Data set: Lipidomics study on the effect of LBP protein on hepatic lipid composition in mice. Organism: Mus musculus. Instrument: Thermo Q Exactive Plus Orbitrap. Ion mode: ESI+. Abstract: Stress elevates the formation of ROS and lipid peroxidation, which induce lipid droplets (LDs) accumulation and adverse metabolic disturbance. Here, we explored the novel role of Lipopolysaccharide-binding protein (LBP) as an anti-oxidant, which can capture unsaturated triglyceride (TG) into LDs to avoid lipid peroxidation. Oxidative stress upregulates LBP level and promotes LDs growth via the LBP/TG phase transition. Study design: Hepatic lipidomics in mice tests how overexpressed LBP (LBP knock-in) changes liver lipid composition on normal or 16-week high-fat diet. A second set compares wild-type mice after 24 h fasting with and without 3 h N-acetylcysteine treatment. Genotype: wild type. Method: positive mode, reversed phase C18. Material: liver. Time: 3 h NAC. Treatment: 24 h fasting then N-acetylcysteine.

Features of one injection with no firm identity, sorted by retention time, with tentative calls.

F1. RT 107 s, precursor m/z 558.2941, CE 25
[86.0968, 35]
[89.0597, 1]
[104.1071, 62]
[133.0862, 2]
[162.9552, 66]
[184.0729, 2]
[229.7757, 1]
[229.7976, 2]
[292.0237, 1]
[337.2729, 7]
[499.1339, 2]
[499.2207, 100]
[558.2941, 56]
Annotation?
Probably LPC 18:2, C26H50NO7P, as [M+K]+. Estimated probability 0.80.
Peaks:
m/z 558.2941 precursor
m/z 499.2207 C23H41KO7P+ loss of C3H9N
m/z 337.2729 C21H37O3+
m/z 162.9552 C2H5KO4P+
m/z 104.1071 C5H14NO+
m/z 86.0968 C5H12N+

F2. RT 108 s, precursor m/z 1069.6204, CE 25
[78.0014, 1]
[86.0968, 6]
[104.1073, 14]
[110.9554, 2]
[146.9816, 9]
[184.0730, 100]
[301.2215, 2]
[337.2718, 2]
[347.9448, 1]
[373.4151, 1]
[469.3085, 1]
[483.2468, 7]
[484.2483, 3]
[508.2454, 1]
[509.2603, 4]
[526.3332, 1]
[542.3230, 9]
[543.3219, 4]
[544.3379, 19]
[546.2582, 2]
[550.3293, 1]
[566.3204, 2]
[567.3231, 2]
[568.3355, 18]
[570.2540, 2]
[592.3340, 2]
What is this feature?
By mass alone: 104.1073 C5H14NO+, 86.0968 C5H12N+.

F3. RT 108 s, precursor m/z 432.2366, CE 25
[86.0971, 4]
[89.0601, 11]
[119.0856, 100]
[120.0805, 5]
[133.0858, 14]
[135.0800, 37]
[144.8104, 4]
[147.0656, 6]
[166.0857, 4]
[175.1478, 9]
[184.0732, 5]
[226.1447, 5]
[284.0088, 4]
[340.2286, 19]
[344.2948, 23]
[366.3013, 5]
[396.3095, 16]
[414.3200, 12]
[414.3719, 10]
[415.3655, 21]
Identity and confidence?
C24H34NO6+; most likely C24H30O6 as [M+NH4]+. No structure assigned. This scan alone may not settle the call. Estimated probability 0.77.
Peaks:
m/z 340.2286 C22H30NO2+ loss of C2H4O4
m/z 226.1447 C12H20NO3+
m/z 175.1478 C13H19+
m/z 166.0857 C9H12NO2+
m/z 147.0656 C6H11O4+
m/z 135.0800 C9H11O+
m/z 119.0856 C9H11+

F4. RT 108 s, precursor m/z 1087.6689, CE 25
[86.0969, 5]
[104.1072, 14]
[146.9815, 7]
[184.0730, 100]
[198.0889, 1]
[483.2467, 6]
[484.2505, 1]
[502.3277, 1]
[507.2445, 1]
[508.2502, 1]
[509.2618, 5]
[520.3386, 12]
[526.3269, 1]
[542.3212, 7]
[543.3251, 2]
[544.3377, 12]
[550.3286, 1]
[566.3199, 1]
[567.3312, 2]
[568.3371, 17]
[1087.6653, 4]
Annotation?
Best ion formula, uncertain: C56H101N2O14P2+. Estimated probability 0.54.
Peaks:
m/z 1087.6653 precursor
m/z 184.0730 C5H15NO4P+
m/z 104.1072 C5H14NO+
m/z 86.0969 C5H12N+

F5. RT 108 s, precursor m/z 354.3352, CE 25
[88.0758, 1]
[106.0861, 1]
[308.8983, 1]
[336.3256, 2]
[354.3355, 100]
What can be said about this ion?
The ion is C22H44NO2+. This scan alone may not settle the call. Estimated probability 0.97.
Peaks:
m/z 354.3355 precursor
m/z 336.3256 C22H42NO+ loss of H2O
m/z 106.0861 C4H12NO2+
m/z 88.0758 C4H10NO+

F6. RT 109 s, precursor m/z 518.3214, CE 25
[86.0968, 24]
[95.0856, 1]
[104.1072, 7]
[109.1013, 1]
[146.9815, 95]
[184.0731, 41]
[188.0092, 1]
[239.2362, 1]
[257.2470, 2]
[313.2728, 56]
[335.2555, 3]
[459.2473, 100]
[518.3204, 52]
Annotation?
Tentatively the lipid LPC 16:0 (C24H50NO7P, [M+Na]+). Estimated probability 0.69.
Peaks:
m/z 518.3204 precursor
m/z 459.2473 C21H41NaO7P+ loss of C3H9N
m/z 313.2728 C19H37O3+
m/z 146.9815 C2H5NaO4P+
m/z 104.1072 C5H14NO+
m/z 86.0968 C5H12N+

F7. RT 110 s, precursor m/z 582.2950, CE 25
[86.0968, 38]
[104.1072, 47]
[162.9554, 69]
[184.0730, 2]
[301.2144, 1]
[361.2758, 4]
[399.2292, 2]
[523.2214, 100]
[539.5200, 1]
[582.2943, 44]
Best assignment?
C28H50KNO7P+; most likely C28H50NO7P as [M+K]+. No structure assigned. Estimated probability 0.74.
Peaks:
m/z 582.2943 precursor
m/z 523.2214 C25H41KO7P+ loss of C3H9N
m/z 361.2758 C23H37O3+
m/z 162.9554 C2H5KO4P+
m/z 104.1072 C5H14NO+
m/z 86.0968 C5H12N+

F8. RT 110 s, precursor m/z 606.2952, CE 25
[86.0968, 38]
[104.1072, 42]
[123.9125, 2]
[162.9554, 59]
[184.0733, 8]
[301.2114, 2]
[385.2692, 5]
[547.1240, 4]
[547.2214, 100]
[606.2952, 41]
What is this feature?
Probably LPC 22:6, C30H50NO7P, as [M+K]+. This ion alone may not settle the call. Estimated probability 0.73.
Peaks:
m/z 606.2952 precursor
m/z 547.2214 C27H41KO7P+ loss of C3H9N
m/z 162.9554 C2H5KO4P+
m/z 104.1072 C5H14NO+
m/z 86.0968 C5H12N+
